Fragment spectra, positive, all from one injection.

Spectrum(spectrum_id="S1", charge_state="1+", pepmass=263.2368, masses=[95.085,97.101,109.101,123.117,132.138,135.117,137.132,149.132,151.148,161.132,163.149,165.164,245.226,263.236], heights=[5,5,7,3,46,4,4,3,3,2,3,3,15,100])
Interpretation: Composition C18H31O+; not identified further. RT 22.5 min.

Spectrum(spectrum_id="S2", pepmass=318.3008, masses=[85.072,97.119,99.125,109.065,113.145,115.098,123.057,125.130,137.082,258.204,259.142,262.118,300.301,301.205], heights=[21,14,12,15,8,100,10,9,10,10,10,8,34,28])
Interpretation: Tentative composition C18H40NO3+. Much of the strong signal is not assigned to this ion. RT 23.0 min.

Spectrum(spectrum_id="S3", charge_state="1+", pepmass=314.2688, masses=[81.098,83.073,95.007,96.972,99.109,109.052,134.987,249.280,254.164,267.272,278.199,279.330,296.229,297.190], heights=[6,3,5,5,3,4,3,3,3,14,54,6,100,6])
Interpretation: Tentative composition C18H36NO3+. Much of the strong signal is not assigned to this ion. RT 22.9 min.

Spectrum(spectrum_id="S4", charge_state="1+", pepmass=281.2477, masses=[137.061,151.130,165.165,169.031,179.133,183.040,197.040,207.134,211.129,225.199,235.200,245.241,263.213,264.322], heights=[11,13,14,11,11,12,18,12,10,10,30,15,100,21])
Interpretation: Composition C18H33O2+; not identified further. This scan alone may not settle the call. Much of the strong signal is not assigned to this ion. RT 22.7 min.

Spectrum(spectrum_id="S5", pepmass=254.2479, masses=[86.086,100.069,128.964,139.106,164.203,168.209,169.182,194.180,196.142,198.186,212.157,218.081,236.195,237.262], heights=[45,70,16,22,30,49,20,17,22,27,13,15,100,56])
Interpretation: Tentative composition C16H32NO+. Much of the strong signal is not assigned to this ion. RT 22.9 min.

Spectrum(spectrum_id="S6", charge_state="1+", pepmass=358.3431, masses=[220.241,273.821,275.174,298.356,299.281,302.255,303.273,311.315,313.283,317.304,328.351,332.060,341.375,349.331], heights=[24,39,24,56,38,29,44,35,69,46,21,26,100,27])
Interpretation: Tentative composition C20H44N3O2+. This scan alone may not settle the call. RT 23.0 min.

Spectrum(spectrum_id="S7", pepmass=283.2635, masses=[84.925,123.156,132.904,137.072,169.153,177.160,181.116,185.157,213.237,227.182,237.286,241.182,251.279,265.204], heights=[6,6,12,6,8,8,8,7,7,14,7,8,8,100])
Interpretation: Tentative composition C18H35O2+. This scan alone may not settle the call. RT 23.1 min.

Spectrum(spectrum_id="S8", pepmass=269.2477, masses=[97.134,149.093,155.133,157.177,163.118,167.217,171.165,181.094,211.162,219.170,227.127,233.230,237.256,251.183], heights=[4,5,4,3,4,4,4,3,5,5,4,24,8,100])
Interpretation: Composition C17H33O2+; not identified further. This scan alone may not settle the call. Much of the strong signal is not assigned to this ion. RT 22.6 min.

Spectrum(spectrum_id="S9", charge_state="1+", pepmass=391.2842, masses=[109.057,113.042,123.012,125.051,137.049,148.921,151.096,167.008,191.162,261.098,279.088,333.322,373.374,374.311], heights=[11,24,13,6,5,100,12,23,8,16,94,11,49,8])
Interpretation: Composition C24H39O4+; not identified further. This scan alone may not settle the call. Much of the strong signal is not assigned to this ion. RT 22.9 min.

Spectrum(spectrum_id="S10", charge_state="1+", pepmass=300.2899, masses=[95.085,97.101,109.101,123.117,137.133,239.237,282.280,283.263,300.290], heights=[10,4,8,5,2,10,28,92,100], label=["C7H11+","C7H13+","C8H13+","C9H15+","","C16H31O+ loss of C2H7NO","C18H36NO+ loss of H2O","C18H35O2+ loss of NH3","C18H38NO2+ precursor"])
Interpretation: Likely Palmitoylethanolamide, CCCCCCCCCCCCCCCC(=O)NCCO or a close isomer (C18H37NO2, [M+H]+). Likely class: Organonitrogen compounds. Confidence 0.74. RT 23.0 min.
Structure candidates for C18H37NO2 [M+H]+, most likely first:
  Palmitoylethanolamide, CCCCCCCCCCCCCCCC(=O)NCCO: 74%
  2-aminoethyl hexadecanoate, CCCCCCCCCCCCCCCC(=O)OCCN: 4%
  not listed: 22%

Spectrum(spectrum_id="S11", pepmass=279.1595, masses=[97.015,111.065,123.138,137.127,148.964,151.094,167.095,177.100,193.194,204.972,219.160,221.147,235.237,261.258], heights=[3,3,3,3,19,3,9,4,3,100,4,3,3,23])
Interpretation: Composition C16H23O4+; not identified further. This scan alone may not settle the call. Much of the strong signal is not assigned to this ion. RT 22.8 min.

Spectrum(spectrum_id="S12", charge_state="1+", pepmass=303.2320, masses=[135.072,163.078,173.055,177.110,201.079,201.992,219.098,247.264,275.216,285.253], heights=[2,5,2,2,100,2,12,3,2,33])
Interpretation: Tentative composition C20H31O2+. This scan alone may not settle the call. Much of the strong signal is not assigned to this ion. RT 22.7 min.

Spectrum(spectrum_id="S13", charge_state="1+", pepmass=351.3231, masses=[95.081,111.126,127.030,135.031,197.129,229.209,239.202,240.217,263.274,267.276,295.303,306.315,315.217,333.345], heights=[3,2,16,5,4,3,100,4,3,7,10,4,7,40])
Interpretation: Tentative composition C19H39N6+. This scan alone may not settle the call. Much of the strong signal is not assigned to this ion. RT 22.6 min.

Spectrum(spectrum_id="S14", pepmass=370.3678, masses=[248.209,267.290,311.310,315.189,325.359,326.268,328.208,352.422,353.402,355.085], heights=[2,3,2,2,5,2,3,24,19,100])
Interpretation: Tentative composition C23H48NO2+. Much of the strong signal is not assigned to this ion. RT 22.5 min.

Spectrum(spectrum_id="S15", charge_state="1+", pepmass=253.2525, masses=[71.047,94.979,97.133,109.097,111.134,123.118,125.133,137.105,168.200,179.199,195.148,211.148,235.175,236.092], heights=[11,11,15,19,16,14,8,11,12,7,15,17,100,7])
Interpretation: Composition C17H33O+; not identified further. This scan alone may not settle the call. Much of the strong signal is not assigned to this ion. RT 23.1 min.

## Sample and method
Organism or sample type: Homo sapiens
Acquired on: LTQ Orbitrap Velos
Study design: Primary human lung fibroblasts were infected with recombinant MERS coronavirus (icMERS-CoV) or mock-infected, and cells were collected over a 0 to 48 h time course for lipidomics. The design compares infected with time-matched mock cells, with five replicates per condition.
Time: 36 h
Material: primary lung fibroblasts
Treatment: mock infection (no virus)
Method: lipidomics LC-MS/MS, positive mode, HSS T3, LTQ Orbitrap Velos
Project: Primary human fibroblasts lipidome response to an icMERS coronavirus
